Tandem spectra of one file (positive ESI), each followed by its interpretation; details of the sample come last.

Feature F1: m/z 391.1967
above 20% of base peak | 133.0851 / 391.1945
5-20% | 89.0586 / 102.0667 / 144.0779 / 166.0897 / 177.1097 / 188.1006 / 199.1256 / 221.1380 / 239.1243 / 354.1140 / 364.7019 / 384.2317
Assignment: Tentative composition C18H31O9+. This ion alone may not settle the call. Observed at 197 s.

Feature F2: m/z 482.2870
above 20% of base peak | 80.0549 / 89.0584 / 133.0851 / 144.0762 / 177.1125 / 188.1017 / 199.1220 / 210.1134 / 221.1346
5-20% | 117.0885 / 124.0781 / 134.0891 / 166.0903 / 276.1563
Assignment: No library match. No formula scored well. By mass alone: 144.0762 C5H10N3O2+. Observed at 229 s.

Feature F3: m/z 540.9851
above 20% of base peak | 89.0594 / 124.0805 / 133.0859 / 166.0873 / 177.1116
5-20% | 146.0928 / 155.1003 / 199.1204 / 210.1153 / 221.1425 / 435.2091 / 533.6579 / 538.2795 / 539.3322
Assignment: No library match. No formula scored well. By mass alone: 133.0859 C6H13O3+, 89.0594 C4H9O2+. Observed at 234 s.

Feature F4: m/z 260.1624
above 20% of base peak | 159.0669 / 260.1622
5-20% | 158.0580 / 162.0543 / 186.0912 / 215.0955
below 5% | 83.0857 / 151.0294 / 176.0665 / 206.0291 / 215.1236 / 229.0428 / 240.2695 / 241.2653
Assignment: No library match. No formula scored well. By mass alone: 83.0857 C6H11+. Observed at 286 s.

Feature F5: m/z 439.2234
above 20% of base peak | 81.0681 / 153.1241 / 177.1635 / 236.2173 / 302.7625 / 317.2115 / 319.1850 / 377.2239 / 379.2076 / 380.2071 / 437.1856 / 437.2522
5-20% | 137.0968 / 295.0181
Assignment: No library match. No formula scored well. By mass alone: 137.0968 C9H13O+. Observed at 343 s.

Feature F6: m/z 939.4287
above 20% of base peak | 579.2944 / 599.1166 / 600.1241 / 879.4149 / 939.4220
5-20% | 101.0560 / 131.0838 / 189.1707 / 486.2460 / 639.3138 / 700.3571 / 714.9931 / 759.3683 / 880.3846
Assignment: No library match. No formula scored well. Observed at 365 s.

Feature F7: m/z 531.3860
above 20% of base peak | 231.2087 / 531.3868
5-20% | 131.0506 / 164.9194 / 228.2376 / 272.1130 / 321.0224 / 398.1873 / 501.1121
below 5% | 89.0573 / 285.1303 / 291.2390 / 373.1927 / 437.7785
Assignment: Tentative composition C27H56NaO8+. This ion alone may not settle the call. Observed at 404 s.

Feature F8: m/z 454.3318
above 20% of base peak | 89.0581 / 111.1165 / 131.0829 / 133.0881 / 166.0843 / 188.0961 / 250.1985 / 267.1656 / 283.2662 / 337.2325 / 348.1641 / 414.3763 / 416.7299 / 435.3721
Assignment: Tentative composition C29H44NO3+. Much of the strong signal is not assigned to this ion. Observed at 446 s.

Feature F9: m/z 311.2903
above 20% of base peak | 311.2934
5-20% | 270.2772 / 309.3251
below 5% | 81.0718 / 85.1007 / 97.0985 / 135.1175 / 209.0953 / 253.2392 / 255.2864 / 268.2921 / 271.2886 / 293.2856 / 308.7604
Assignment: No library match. No formula scored well. By mass alone: 85.1007 C6H13+. Observed at 487 s.

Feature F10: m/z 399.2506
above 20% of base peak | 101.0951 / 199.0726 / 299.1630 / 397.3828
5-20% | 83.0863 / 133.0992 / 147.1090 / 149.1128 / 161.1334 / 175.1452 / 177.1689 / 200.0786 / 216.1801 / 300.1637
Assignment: Tentative composition C18H40O7P+. Class: Organic phosphoric acids and derivatives. (p = 0.86). Observed at 499 s.
Annotated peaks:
83.0863: C6H11+
101.0951: C6H13O+
199.0726: C6H16O5P+
299.1630: C12H28O6P+

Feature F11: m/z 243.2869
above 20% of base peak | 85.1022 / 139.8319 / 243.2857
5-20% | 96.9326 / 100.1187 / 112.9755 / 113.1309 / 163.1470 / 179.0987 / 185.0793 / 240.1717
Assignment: Tentative composition C16H36N+. What was isolated is the M+1 isotope of that ion. Observed at 499 s.

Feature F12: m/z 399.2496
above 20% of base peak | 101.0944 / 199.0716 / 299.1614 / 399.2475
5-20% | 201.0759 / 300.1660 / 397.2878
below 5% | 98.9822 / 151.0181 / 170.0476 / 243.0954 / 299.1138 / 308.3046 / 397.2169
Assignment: [M+H]+ of C18H39O7P; best candidate, uncertain: Tri(butoxyethyl)phosphate, CCCCOCCOP(=O)(OCCOCCCC)OCCOCCCC. A better scan would help confirm this. (p = 0.54). Observed at 544 s.
Annotated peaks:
199.0716: C6H16O5P+
299.1614: C12H28O6P+
399.2475: C18H40O7P+ (precursor)
Possible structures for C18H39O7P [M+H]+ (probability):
Tri(butoxyethyl)phosphate, CCCCOCCOP(=O)(OCCOCCCC)OCCOCCCC: 0.62
tris[1-(2-methylpropoxy)ethyl] phosphate, CC(C)COC(C)OP(=O)(OC(C)OCC(C)C)OC(C)OCC(C)C: 0.10
something else: 0.28

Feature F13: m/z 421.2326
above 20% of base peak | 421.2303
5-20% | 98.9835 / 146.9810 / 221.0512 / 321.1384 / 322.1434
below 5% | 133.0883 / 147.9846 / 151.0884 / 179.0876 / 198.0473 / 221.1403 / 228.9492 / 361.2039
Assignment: Ion formula C18H39NaO7P+; adduct and structure open. Observed at 565 s.

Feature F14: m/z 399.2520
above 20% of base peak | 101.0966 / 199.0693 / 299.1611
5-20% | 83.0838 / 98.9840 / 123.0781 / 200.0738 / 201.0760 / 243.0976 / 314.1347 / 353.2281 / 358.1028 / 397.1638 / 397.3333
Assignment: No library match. No formula scored well. By mass alone: 101.0966 C6H13O+. Observed at 582 s.

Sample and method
Organism or sample type: Homo sapiens
MS platform: maXis impact HD
Run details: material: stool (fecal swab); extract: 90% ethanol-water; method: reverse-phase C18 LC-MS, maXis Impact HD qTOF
Project: American Gut Phase 1 - Metabolomics
Repository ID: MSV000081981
